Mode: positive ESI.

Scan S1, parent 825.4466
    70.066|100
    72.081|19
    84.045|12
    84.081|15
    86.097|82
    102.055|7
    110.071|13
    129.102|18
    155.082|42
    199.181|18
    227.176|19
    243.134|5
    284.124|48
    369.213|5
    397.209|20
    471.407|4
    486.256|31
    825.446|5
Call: Tentative composition C41H61N8O10+. A better scan would help confirm this. Confidence 0.70. Retention 3.6 min.
Annotated peaks: 825.446: C41H61N8O10+ precursor; 486.256: C21H36N5O8+; 284.124: C12H18N3O5+; 243.134: C11H19N2O4+; 227.176: C12H23N2O2+; 199.181: C11H23N2O+; 155.082: C7H11N2O2+; 110.071: C5H8N3+; 102.055: C4H8NO2+; 86.097: C5H12N+; 84.081: C5H10N+; 84.045: C4H6NO+; 72.081: C4H10N+; 70.066: C4H8N+

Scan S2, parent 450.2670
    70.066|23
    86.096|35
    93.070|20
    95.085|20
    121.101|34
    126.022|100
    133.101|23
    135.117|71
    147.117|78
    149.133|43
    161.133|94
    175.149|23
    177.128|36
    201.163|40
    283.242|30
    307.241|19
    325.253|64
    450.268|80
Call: [M+H-2H2O]+ of C25H43NO6S; a weak lead is CC(CC(=O)NCCS(=O)(=O)O)C1CCC2C3C(O)CC4CC(O)CCC4(C)C3CCC12C or something close to it. Confidence 0.68. Retention 3.7 min.
Annotated peaks: 450.268: C25H40NO4S+ precursor; 325.253: C23H33O+; 283.242: C21H31+; 201.163: C15H21+; 177.128: C12H17O+; 175.149: C13H19+; 161.133: C12H17+; 149.133: C11H17+; 147.117: C11H15+; 135.117: C10H15+; 133.101: C10H13+; 126.022: C2H8NO3S+; 121.101: C9H13+; 95.085: C7H11+; 93.070: C7H9+; 86.096: C5H12N+; 70.066: C4H8N+

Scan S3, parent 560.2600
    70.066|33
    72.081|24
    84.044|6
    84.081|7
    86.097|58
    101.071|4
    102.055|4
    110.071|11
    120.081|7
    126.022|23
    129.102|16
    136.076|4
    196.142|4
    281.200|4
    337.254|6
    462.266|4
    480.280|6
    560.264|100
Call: Low-mass fragments fit 136.076 C8H10NO+, 120.081 C8H10N+, 110.071 C5H8N3+, 102.055 C4H8NO2+, 101.071 C4H9N2O+, 86.097 C5H12N+, 84.081 C5H10N+, 84.044 C4H6NO+, 72.081 C4H10N+, 70.066 C4H8N+. Commonly read as 110.071 (histidine immonium), 86.097 (leucine or isoleucine immonium), 70.066 (proline immonium), though other structures fit. Formula: undetermined. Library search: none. Retention 3.7 min.

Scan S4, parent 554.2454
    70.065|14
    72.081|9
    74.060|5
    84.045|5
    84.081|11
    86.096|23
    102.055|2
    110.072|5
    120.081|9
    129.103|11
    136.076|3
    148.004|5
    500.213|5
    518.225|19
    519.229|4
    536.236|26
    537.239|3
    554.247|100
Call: Mass differences fit H2O to 536.236, 2 H2O to 518.225, 3 H2O to 500.213. Low-mass fragments fit 120.081 C8H10N+, 110.072 C5H8N3+, 102.055 C4H8NO2+, 86.096 C5H12N+, 84.081 C5H10N+, 84.045 C4H6NO+, 74.060 C3H8NO+, 72.081 C4H10N+, 70.065 C4H8N+. Commonly read as 120.081 (phenylalanine immonium), 110.072 (histidine immonium), 86.096 (leucine or isoleucine immonium), though other structures fit. Formula candidates: C33H33FN3O4+ (97% of fragment height). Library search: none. Retention 3.7 min.

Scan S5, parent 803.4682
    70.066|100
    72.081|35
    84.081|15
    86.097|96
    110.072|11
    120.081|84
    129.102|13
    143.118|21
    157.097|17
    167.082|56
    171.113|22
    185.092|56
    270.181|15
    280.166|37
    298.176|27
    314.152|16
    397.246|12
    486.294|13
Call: Tentative composition C39H63N8O10+. Confidence 0.59. Retention 3.6 min.
Annotated peaks: 486.294: C22H40N5O7+; 298.176: C14H24N3O4+; 280.166: C14H22N3O3+; 270.181: C13H24N3O3+; 185.092: C8H13N2O3+; 171.113: C8H15N2O2+; 167.082: C8H11N2O2+; 157.097: C7H13N2O2+; 143.118: C7H15N2O+; 120.081: C8H10N+; 110.072: C5H8N3+; 86.097: C5H12N+; 84.081: C5H10N+; 72.081: C4H10N+; 70.066: C4H8N+

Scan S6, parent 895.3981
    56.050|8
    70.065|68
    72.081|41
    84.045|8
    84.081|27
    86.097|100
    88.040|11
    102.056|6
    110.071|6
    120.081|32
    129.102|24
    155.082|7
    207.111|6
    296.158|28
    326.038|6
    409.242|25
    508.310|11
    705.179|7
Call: Low-mass fragments fit 155.082 C7H11N2O2+, 120.081 C8H10N+, 110.071 C5H8N3+, 102.056 C4H8NO2+, 88.040 C3H6NO2+, 86.097 C5H12N+, 84.081 C5H10N+, 84.045 C4H6NO+, 72.081 C4H10N+, 70.065 C4H8N+, 56.050 C3H6N+. Commonly read as 120.081 (phenylalanine immonium), 86.097 (leucine or isoleucine immonium), 84.081 (lysine or pipecolate immonium), though other structures fit. Formula: undetermined. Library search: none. Retention 3.7 min.

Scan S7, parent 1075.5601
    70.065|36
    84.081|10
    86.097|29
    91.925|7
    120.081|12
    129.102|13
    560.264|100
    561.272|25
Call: Low-mass fragments fit 120.081 C8H10N+, 86.097 C5H12N+, 84.081 C5H10N+, 70.065 C4H8N+. Commonly read as 86.097 (leucine or isoleucine immonium), 70.065 (proline immonium), though other structures fit. Formula: undetermined. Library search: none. Retention 3.7 min.

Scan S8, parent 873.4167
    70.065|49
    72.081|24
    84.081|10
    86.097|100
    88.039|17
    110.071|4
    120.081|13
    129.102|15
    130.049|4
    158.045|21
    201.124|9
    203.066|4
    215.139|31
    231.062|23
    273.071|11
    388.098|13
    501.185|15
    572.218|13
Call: Tentative composition C42H58N8NaO11+. This ion alone may not settle the call. Confidence 0.69. Retention 3.7 min.
Annotated peaks: 215.139: C10H19N2O3+; 201.124: C9H17N2O3+; 158.045: C6H8NO4+; 120.081: C8H10N+; 88.039: C3H6NO2+; 86.097: C5H12N+; 84.081: C5H10N+; 72.081: C4H10N+; 70.065: C4H8N+

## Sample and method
Source: Mus musculus
Acquired on: Q Exactive
Study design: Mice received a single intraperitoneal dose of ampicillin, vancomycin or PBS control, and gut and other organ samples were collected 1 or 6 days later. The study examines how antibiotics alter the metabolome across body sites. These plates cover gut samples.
Material: duodenum
Extract: methanol-water (1:1)
Method: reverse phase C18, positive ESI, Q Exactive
Study: ABX 3D Mouse Plates 1-16
